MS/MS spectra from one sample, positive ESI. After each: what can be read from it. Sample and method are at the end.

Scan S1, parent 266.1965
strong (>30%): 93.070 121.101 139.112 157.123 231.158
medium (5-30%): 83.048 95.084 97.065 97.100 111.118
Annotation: A weak lead: MG 9:0;O, C12H24O5, [M+NH4]+. tR 137 s.
Assigned peaks: 83.048 C5H7O+ | 93.070 C7H9+ | 95.084 C7H11+ | 97.065 C6H9O+ | 97.100 C7H13+ | 111.118 C8H15+ | 121.101 C9H13+ | 139.112 C9H15O+ | 157.123 C9H17O2+ | 231.158 C12H23O4+

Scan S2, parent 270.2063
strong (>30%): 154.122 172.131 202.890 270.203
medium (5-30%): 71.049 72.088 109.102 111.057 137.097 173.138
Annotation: Ion C15H28NO3+, likely [M+H]+ of C15H27NO3; structure open. tR 120 s.
Assigned peaks: 71.049 C4H7O+ | 109.102 C8H13+ | 137.097 C9H13O+ | 154.122 C9H16NO+

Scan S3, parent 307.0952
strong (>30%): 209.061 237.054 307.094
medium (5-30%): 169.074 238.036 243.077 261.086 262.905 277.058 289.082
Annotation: Ion formula C17H16NaO4+; adduct and structure open. This ion alone may not settle the call. tR 215 s.

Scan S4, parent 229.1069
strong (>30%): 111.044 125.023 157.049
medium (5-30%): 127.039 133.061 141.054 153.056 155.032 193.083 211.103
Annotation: [M+H]+ of C11H16O5, probably LL-P880gamma, CCCC(O)C(O)c1cc(OC)cc(=O)o1. tR 117 s.
Chance of each structure for C11H16O5 [M+H]+: LL-P880gamma, CCCC(O)C(O)c1cc(OC)cc(=O)o1, p=0.74 | none of these, p=0.26
Assigned peaks: 111.044 C6H7O2+ | 125.023 C6H5O3+ (*c1cc(OC)cc(=O)o1) | 127.039 C6H7O3+ (*c1cc(OC)cc(=O)o1) | 141.054 C7H9O3+ | 153.056 C8H9O3+ | 157.049 C7H9O4+ (*C(O)c1cc(OC)cc(=O)o1)

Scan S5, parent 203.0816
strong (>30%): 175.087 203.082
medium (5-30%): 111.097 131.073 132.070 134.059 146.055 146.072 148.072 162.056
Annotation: Best ion formula, uncertain: C11H11N2O2+. tR 139 s.
Assigned peaks: 134.059 C8H8NO+ | 162.056 C9H8NO2+ | 175.087 C10H11N2O+ | 203.082 precursor

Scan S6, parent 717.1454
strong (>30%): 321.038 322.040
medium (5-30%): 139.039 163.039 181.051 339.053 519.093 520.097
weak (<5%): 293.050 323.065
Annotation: Tentatively Schizotenuin A, O=C(C=Cc1cc(O)c2oc(-c3ccc(O)c(O)c3)c(C(=O)OC(Cc3ccc(O)c(O)c3)C(=O)O)c2c1)OC(Cc1ccc(O)c(O)c1)C(=O)O (C36H28O16, [M+H]+). tR 156 s.
Chance of each structure for C36H28O16 [M+H]+: Schizotenuin A, O=C(C=Cc1cc(O)c2oc(-c3ccc(O)c(O)c3)c(C(=O)OC(Cc3ccc(O)c(O)c3)C(=O)O)c2c1)OC(Cc1ccc(O)c(O)c1)C(=O)O, p=0.60 | O=C(C=Cc1cc(O)c2oc(-c3ccc(O)cc3O)c(C(=O)OC(Cc3ccc(O)c(O)c3)C(=O)O)c2c1)OC(Cc1ccc(O)c(O)c1)C(=O)O, p=0.10 | none of these, p=0.30
Assigned peaks: 139.039 C7H7O3+ | 163.039 C9H7O3+ | 181.051 C9H9O4+

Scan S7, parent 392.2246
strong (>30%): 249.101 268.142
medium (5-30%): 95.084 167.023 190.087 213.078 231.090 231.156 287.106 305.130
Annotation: Best ion formula, uncertain: C18H34NO8+. This scan alone may not settle the call. tR 137 s.
Assigned peaks: 95.084 C7H11+ | 190.087 C11H12NO2+ | 268.142 C10H22NO7+

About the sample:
MS platform: Maxis II HD Bruker q-TOF
Material: 3,6-bis(2-methylpropyl)piperazine-2,5-dione
Run type: standard
Study: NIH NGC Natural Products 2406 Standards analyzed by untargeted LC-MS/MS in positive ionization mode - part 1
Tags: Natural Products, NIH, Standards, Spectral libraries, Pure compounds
